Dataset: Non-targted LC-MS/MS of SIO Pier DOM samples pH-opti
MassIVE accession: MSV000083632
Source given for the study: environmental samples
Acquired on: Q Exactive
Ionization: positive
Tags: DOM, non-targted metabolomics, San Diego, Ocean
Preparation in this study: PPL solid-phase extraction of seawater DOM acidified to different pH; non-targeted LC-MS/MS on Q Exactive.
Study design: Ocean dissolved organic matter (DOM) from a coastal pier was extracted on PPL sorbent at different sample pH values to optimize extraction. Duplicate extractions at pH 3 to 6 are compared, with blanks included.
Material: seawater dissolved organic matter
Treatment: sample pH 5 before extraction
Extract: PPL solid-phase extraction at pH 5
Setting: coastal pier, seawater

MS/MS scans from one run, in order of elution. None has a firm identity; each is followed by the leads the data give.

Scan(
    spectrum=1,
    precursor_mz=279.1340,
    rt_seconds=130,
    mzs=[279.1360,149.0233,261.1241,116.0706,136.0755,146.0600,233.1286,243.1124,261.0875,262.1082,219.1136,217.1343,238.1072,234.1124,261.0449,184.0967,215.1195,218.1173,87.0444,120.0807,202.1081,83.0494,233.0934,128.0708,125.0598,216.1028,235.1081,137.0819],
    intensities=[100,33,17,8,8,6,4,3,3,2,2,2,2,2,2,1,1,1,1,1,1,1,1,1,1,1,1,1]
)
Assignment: Neutral losses: H2O to 261.1241, CH2O2 to 233.1286. Fragments with one fitting formula: 136.0755 C8H10NO+, 116.0706 C5H10NO2+. Commonly read as 136.0755 (tyrosine immonium), though other structures fit. No confident formula. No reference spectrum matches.

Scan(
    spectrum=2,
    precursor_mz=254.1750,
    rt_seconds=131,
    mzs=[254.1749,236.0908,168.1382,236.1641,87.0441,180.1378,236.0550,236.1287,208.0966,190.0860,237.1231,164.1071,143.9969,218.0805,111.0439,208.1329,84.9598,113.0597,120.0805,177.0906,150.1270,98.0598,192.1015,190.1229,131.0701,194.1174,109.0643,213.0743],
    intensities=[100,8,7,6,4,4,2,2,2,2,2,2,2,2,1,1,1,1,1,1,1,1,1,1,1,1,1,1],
    assignment=["precursor","","C10H18NO+","C14H22NO2+","C4H7O2+","C11H18NO+","","","","","","C10H14NO+","","","C6H7O2+","C12H18NO2+","","C6H9O2+","C8H10N+","C11H13O2+","C10H16N+","C5H8NO+","C11H14NO2+","C12H16NO+","C6H11O3+","C11H16NO2+","C7H9O+",""]
)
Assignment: Best ion formula, uncertain: C14H24NO3+. Confidence 0.89.

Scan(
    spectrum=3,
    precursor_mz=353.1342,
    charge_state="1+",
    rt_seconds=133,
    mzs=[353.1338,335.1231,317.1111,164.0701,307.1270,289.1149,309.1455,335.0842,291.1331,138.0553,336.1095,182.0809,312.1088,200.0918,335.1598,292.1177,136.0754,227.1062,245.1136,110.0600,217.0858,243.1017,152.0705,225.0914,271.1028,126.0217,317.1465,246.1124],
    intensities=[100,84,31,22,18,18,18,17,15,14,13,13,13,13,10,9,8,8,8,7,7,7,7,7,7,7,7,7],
    assignment=["precursor","C16H19N2O6+","","C9H10NO2+","","C12H19NO7+•","","","C15H19N2O4+","C7H8NO2+","","C9H12NO3+","","C9H14NO4+","","C15H18NO5+","C8H10NO+","C15H15O2+","C10H17N2O5+","C6H8NO+","C13H13O3+","C15H15O3+","C8H10NO2+","C15H13O2+","","","","C14H16NO3+"]
)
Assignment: Best ion formula, uncertain: C16H21N2O7+. A better scan would help confirm this. Confidence 0.75.

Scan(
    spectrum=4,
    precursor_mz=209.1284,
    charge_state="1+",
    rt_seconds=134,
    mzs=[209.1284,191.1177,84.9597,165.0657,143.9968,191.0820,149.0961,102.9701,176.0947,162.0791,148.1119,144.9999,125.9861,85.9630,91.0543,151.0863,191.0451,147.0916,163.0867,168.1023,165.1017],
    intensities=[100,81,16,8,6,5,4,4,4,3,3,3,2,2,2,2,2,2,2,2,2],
    assignment=["precursor","C11H15N2O+","","C8H9N2O2+","","","C10H13O+","","","","","","","","","","","","","",""]
)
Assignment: Best ion formula, uncertain: C11H17N2O2+. Confidence 0.84.

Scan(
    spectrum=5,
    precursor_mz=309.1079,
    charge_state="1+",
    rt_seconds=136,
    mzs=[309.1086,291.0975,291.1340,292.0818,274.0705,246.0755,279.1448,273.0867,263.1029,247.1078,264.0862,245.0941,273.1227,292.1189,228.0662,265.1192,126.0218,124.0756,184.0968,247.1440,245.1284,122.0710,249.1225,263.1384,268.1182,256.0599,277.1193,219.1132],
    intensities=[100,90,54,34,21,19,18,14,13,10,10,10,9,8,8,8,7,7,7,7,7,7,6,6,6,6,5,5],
    assignment=["precursor","C14H15N2O5+","","C14H14NO6+","C14H12NO5+","C13H12NO4+","","C14H13N2O4+","C13H15N2O4+","C13H15N2O3+","C13H14NO5+","","","","C13H10NO3+","","","C7H10NO+","C9H14NO3+","","","","","","","C14H10NO4+","","C12H15N2O2+"]
)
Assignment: Best ion formula, uncertain: C14H17N2O6+. This spectrum alone may not be enough to confirm it. Confidence 0.76.

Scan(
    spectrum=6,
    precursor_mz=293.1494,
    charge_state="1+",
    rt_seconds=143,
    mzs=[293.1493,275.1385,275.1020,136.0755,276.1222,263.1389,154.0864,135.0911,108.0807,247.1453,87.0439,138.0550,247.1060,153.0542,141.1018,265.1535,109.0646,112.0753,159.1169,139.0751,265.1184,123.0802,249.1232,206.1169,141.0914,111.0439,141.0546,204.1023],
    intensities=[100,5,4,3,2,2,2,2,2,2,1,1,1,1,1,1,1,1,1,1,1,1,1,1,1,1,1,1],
    assignment=["precursor","C15H19N2O3+","","C8H10NO+","C15H18NO4+","C14H19N2O3+","C8H12NO2+","C8H11N2+","C7H10N+","","C4H7O2+","C7H8NO2+","","C8H9O3+","C7H13N2O+","C14H21N2O3+","C7H9O+","C6H10NO+","C12H15+","C8H11O2+","C13H17N2O4+","C8H11O+","C13H17N2O3+","C12H16NO2+","C8H13O2+","C6H7O2+","C7H9O3+","C12H14NO2+"]
)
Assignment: Likely formula C15H20N2O4 ([M+H]+, ion C15H21N2O4+). Confidence 0.79.

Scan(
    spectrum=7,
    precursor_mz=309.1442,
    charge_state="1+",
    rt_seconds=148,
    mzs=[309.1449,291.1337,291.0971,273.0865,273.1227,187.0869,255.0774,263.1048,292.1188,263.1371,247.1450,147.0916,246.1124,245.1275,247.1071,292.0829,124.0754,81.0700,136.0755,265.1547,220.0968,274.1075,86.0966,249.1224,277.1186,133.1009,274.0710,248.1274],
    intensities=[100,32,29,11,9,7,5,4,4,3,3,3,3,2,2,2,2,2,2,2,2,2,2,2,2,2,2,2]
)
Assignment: Composition C15H21N2O5+; not identified further.

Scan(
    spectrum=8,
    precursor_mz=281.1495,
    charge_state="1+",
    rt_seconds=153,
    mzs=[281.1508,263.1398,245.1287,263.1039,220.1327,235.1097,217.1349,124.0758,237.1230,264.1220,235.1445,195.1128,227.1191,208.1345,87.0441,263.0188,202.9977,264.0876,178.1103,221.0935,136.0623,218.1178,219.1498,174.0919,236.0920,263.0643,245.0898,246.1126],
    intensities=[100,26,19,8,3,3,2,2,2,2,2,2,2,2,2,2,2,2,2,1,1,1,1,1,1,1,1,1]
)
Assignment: Composition C14H21N2O4+; not identified further.

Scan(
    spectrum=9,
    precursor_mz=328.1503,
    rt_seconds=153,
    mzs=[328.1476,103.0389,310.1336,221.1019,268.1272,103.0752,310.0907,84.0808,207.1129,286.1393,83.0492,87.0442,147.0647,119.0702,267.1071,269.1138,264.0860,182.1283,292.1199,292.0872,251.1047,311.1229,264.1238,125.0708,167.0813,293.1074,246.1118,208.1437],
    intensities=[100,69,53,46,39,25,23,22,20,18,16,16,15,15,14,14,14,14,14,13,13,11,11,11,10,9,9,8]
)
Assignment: Neutral losses: NH3 to 311.1229, C2H2O to 286.1393, C8H13NO5 to 125.0708. Fragments with one fitting formula: 167.0813 C8H11N2O2+, 147.0647 C6H11O4+, 125.0708 C6H9N2O+, 119.0702 C5H11O3+, 103.0752 C5H11O2+, 103.0389 C4H7O3+, 87.0442 C4H7O2+, 84.0808 C5H10N+, 83.0492 C5H7O+. Commonly read as 84.0808 (lysine or pipecolate immonium), though other structures fit. No confident formula. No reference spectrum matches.

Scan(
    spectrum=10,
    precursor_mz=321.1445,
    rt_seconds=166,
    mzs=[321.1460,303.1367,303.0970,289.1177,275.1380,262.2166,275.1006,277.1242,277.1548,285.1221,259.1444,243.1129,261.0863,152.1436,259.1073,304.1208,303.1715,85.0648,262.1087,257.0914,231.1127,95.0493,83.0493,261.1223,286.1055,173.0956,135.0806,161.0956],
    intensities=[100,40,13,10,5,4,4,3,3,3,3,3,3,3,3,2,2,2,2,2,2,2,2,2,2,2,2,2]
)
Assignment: Best ion formula, uncertain: C16H21N2O5+. This spectrum alone may not be enough to confirm it.

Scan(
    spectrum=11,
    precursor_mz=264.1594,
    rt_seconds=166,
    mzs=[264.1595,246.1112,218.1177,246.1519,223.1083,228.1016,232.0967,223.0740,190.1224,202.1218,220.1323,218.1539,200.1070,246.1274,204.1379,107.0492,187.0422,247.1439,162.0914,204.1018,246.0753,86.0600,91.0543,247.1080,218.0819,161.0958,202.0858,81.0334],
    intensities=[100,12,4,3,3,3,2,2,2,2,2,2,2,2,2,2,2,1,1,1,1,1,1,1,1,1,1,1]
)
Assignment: Best ion formula, uncertain: C15H22NO3+.

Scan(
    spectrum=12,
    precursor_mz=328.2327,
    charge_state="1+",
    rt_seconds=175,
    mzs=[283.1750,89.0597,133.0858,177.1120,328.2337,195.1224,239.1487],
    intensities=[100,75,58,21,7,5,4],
    assignment=["C12H27O7+","C4H9O2+","C6H13O3+","C8H17O4+","precursor","C8H19O5+",""]
)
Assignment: [M+NH4]+ of C14H30O7; best candidate, uncertain: CCOCCOCCOCCOCCOCCOCCO. Likely class: Organooxygen compounds. Confidence 0.63.
Chance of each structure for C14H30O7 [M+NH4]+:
  0.63 CCOCCOCCOCCOCCOCCOCCO
  0.37 none of these

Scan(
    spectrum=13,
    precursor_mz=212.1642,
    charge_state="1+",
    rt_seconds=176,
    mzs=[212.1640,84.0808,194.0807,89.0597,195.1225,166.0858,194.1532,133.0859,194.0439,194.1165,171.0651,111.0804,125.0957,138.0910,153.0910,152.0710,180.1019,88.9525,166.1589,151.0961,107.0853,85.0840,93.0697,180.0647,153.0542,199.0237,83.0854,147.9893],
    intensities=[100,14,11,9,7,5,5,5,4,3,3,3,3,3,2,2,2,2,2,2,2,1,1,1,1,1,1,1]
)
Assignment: Likely formula C12H21NO2 ([M+H]+, ion C12H22NO2+).

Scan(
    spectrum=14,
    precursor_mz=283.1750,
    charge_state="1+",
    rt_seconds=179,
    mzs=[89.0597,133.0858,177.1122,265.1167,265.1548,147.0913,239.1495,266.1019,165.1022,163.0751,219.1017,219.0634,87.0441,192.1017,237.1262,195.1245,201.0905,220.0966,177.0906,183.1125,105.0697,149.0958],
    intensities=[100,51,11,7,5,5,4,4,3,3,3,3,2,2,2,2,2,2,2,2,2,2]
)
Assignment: Tentative formulas, best first: C12H27O7+ (44% of fragment height). The first would be C12H26O7 as [M+H]+. If C12H27O7+: main product ions: 177.1122 C8H17O4+, 133.0858 C6H13O3+, 89.0597 C4H9O2+. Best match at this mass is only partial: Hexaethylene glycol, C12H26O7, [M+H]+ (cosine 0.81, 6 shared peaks).

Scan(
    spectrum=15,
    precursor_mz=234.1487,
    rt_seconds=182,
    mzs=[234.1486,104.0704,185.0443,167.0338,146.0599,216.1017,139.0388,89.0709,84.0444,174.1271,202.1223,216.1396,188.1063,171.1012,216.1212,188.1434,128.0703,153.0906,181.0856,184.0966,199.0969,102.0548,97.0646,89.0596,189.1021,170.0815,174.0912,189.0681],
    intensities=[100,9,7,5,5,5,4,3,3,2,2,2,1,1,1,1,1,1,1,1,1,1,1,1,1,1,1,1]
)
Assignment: Best ion formula, uncertain: C14H20NO2+.
